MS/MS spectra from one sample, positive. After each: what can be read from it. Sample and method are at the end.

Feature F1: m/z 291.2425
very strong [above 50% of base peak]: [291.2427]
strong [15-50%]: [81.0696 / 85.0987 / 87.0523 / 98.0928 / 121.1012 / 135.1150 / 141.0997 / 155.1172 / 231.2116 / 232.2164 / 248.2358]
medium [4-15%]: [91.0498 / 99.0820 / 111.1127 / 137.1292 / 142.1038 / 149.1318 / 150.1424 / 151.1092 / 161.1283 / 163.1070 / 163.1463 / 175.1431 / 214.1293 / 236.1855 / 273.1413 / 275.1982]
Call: The ion is C18H31N2O+. A better scan would help confirm this. Retention time: 4.3 min.

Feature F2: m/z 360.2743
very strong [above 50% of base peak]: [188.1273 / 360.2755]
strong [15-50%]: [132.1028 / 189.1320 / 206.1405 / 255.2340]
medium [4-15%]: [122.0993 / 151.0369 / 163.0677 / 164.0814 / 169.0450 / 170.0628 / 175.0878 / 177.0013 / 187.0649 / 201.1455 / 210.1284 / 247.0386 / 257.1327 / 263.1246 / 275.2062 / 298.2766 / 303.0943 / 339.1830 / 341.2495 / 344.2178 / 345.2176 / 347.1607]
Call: Tentative composition C19H38NO5+. Estimated probability 0.83. Retention time: 4.3 min.
Fragment ions: m/z 360.2755 precursor; m/z 201.1455 C11H21O3+; m/z 188.1273 C9H18NO3+; m/z 151.0369 C8H7O3+; m/z 132.1028 C6H14NO2+

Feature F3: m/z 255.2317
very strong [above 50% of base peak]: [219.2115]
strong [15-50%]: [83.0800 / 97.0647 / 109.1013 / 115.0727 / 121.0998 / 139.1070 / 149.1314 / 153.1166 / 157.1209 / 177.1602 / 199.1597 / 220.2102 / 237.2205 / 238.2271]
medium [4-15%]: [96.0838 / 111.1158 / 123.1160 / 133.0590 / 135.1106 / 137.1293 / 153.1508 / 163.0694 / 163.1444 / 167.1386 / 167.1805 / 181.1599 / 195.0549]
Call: The ion is C16H31O2+. Much of the strong signal is not assigned to this ion. Retention time: 4.3 min.

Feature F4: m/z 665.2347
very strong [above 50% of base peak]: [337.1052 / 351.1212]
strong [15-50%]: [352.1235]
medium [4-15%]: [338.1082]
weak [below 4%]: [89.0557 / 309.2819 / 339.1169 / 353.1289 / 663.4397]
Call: Formula candidates: C39H37O10+ (score 0.13, explains 89%). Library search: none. Retention time: 4.3 min.

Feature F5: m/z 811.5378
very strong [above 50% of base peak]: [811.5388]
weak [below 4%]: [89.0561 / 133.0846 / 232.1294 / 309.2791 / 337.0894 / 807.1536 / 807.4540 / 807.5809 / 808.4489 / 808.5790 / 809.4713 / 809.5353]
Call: Tentative composition C43H81NaO10P+. This ion alone may not settle the call. Retention time: 4.4 min.

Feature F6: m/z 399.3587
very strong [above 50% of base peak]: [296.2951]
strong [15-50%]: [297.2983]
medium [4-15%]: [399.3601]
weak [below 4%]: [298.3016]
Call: [M+H]+ of C23H46N2O3; probably pendecamaine, CCCCCCCCCCCCCCCC(=O)NCCC[N+](C)(C)CC(=O)[O-] or a near isomer. Class: Carboxylic acids and derivatives. Estimated probability 0.80. Retention time: 4.4 min.
Chance of each structure for C23H46N2O3 [M+H]+: pendecamaine, CCCCCCCCCCCCCCCC(=O)NCCC[N+](C)(C)CC(=O)[O-] (80%); not listed (20%)
Fragment ions: m/z 399.3601 precursor; m/z 296.2951 C19H38NO+

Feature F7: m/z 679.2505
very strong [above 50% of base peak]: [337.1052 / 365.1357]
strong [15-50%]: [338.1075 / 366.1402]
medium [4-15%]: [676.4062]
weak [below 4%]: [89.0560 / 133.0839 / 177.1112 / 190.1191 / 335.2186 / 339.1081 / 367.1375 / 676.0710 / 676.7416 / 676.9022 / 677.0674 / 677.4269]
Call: Tentative composition C38H40NaO10+. This ion alone may not settle the call. Estimated probability 0.59. Retention time: 4.5 min.

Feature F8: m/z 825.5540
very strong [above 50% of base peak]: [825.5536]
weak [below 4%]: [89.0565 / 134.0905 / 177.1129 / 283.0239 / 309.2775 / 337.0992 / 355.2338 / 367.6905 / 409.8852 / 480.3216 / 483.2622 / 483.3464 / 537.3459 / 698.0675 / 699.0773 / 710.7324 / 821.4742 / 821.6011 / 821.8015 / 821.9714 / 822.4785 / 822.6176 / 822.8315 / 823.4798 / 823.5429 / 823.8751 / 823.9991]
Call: Tentative composition C43H83KN2O8P+. This ion alone may not settle the call. Retention time: 4.5 min.

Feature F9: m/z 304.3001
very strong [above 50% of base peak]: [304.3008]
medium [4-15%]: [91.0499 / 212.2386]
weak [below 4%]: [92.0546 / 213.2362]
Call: The ion is C21H38N+. Class: Benzene and substituted derivatives. A better scan would help confirm this. Estimated probability 0.98. Retention time: 4.5 min.
Fragment ions: m/z 304.3008 precursor; m/z 212.2386 C14H30N+ (loss of C7H8)

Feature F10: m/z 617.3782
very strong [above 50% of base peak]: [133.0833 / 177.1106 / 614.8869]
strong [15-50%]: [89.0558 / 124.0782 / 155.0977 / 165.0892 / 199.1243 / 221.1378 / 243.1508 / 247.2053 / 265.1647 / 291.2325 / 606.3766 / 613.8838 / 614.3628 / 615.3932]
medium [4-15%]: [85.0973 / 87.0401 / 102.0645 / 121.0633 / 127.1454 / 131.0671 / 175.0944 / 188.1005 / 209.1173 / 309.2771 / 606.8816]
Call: Tentative composition C28H57O14+. A better scan would help confirm this. Retention time: 4.6 min.

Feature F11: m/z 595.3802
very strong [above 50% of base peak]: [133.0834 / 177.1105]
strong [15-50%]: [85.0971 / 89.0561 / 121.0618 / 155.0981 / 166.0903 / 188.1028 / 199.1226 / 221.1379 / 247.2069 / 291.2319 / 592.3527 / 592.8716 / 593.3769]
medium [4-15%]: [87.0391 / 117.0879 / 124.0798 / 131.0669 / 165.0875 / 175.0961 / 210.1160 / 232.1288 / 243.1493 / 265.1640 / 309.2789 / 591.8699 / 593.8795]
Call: Likely formula C31H56O9 ([M+Na]+, ion C31H56NaO9+). Retention time: 4.7 min.

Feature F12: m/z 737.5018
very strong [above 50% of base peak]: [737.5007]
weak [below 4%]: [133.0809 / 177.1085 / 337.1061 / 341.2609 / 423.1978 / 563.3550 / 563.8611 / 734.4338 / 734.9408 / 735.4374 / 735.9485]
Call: Tentative composition C36H74NaO13+. A better scan would help confirm this. Retention time: 4.7 min.

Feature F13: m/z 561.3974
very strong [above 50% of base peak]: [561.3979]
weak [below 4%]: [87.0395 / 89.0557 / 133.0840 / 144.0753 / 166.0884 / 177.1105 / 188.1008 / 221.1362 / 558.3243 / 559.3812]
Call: Tentative composition C28H58NaO9+. A better scan would help confirm this. Retention time: 4.7 min.

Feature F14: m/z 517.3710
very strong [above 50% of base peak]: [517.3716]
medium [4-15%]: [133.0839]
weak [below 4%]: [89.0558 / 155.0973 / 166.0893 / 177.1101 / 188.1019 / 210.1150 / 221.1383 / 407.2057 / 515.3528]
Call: Tentatively Dodecylheptaglycol, CCCCCCCCCCCCOCCOCCOCCOCCOCCOCCOCCO or a related isomer (C26H54O8, [M+Na]+). A better scan would help confirm this. Estimated probability 0.63. Retention time: 4.7 min.
Chance of each structure for C26H54O8 [M+Na]+: Dodecylheptaglycol, CCCCCCCCCCCCOCCOCCOCCOCCOCCOCCOCCO (63%); not listed (37%)
Fragment ions: m/z 517.3716 precursor; m/z 221.1383 C10H21O5+; m/z 177.1101 C8H17O4+

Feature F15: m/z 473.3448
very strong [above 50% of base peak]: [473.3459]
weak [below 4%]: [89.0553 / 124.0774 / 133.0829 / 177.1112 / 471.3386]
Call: Tentative composition C26H49O7+. A better scan would help confirm this. Retention time: 4.7 min.

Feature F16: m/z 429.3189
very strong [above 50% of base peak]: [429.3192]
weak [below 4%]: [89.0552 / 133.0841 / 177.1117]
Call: [M+Na]+ of C22H46O6; probably Laureth-5, CCCCCCCCCCCCOCCOCCOCCOCCOCCO or a near isomer. Estimated probability 0.72. Retention time: 4.7 min.
Chance of each structure for C22H46O6 [M+Na]+: Laureth-5, CCCCCCCCCCCCOCCOCCOCCOCCOCCO (48%); CCCCCCCCOCCOCCOCCOCCOCCOCCCC (10%); 2-[2-[2-(2-tridecoxyethoxy)ethoxy]ethoxy]propane-1,3-diol, CCCCCCCCCCCCCOCCOCCOCCOC(CO)CO (3%); not listed (39%)

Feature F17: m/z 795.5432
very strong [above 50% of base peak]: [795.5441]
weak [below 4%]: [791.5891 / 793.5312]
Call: Tentative composition C39H80NaO14+. This ion alone may not settle the call. Retention time: 4.7 min.

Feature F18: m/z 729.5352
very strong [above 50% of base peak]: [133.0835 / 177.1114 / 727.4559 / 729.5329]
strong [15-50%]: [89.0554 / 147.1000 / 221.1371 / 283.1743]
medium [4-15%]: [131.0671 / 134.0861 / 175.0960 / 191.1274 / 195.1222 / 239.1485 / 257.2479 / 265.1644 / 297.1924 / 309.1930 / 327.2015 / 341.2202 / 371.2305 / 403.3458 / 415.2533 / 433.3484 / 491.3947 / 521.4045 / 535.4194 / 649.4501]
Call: Likely formula C37H76O13 ([M+H]+, ion C37H77O13+). Retention time: 4.8 min.

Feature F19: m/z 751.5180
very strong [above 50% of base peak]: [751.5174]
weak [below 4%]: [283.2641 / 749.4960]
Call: Tentative composition C37H76NaO13+. This ion alone may not settle the call. Retention time: 4.8 min.

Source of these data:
Species: Homo sapiens
Instrument: maXis
Study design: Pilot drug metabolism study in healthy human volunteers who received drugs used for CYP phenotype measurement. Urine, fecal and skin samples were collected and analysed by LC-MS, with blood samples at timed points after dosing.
Run details: clinical group: healthy; material: skin
Study: DrugMetabolism
Repository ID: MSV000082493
